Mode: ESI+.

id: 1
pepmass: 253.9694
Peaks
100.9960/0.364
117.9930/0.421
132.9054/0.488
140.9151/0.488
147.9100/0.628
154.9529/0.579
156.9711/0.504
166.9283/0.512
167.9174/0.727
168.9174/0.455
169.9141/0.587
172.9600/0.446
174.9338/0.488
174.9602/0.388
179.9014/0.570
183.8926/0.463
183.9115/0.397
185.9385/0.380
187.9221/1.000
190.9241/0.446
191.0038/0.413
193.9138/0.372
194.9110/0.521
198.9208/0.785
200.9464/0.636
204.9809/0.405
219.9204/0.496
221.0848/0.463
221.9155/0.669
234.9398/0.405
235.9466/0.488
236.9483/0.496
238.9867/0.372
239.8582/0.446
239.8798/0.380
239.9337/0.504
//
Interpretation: Reads as inorganic or metal-containing ion. Estimated probability 0.65. tR 826 s.

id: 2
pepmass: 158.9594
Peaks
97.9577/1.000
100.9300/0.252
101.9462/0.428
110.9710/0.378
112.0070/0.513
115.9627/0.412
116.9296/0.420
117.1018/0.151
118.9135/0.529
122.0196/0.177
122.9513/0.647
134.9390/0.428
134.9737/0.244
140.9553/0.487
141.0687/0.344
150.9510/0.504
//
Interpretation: Reads as inorganic or metal-containing ion. Estimated probability 0.65. tR 839 s.

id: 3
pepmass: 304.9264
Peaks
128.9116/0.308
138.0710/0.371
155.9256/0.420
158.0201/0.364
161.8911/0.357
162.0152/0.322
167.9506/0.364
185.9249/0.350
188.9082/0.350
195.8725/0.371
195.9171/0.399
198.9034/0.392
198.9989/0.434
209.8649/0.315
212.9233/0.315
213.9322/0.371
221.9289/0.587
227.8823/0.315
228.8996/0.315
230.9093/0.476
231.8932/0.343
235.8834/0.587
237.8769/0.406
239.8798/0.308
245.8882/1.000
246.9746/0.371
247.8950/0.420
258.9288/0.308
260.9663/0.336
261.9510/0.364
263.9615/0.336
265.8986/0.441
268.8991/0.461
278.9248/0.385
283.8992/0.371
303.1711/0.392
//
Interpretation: Reads as inorganic or metal-containing ion. Estimated probability 0.65. tR 831 s.

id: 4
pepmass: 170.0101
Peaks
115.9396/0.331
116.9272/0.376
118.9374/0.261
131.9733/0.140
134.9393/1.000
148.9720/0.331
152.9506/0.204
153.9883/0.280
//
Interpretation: Reads as inorganic or metal-containing ion. Estimated probability 0.65. tR 840 s.

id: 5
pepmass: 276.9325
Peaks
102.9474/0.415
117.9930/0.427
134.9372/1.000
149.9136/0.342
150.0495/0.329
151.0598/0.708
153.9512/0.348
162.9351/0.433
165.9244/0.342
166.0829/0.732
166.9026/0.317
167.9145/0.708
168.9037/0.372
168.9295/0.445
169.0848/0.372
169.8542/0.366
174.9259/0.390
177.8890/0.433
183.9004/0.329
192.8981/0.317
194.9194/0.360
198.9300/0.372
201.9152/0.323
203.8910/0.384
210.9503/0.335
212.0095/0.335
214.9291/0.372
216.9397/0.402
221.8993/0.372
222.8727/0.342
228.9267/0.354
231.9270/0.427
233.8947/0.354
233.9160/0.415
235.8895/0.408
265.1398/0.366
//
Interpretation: Reads as inorganic or metal-containing ion. Estimated probability 0.65. tR 820 s.

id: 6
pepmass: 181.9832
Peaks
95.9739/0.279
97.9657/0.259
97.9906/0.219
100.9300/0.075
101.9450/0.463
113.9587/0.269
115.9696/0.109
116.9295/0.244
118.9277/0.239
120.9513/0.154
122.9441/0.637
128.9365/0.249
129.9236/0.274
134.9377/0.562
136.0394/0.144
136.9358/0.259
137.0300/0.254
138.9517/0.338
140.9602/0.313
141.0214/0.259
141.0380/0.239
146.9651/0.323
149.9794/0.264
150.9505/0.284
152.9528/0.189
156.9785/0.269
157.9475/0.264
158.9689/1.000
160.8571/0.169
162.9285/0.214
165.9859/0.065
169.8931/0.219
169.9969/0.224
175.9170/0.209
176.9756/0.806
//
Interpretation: Reads as inorganic or metal-containing ion. Estimated probability 0.65. tR 821 s.

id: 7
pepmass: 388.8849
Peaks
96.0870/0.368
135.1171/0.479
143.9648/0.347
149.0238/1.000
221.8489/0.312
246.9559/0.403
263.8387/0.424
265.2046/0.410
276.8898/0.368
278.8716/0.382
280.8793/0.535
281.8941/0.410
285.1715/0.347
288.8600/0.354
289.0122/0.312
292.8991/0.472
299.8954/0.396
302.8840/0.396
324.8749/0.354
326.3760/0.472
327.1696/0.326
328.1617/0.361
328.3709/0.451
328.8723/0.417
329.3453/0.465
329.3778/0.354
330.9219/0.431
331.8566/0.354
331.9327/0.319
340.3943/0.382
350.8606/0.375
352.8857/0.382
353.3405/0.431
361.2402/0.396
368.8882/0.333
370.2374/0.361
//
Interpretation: Reads as inorganic or metal-containing ion. Estimated probability 0.65. tR 838 s.

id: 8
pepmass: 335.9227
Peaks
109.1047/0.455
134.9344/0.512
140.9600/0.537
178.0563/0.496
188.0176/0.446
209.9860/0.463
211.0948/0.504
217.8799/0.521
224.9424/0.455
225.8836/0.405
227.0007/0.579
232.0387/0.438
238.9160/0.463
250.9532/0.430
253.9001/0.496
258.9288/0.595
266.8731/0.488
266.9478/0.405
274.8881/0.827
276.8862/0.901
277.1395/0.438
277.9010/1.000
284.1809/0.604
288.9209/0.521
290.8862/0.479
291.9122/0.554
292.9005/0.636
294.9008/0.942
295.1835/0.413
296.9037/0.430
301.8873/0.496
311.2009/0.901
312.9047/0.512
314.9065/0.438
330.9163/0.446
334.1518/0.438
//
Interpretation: Reads as inorganic or metal-containing ion. Estimated probability 0.65. tR 820 s.

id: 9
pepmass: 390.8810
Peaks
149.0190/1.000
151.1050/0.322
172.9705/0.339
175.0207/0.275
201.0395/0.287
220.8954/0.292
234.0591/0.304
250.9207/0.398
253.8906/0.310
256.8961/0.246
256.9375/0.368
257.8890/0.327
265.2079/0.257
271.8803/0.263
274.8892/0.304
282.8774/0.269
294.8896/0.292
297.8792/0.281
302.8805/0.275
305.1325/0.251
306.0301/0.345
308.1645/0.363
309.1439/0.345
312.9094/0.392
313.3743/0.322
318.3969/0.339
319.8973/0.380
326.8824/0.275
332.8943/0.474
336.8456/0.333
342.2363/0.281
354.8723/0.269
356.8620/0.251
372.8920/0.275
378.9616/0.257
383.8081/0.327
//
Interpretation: Reads as inorganic or metal-containing ion. Estimated probability 0.65. tR 826 s.

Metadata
MS platform: maXis
Run type: blank
Study: CF sinusitis samples
Repository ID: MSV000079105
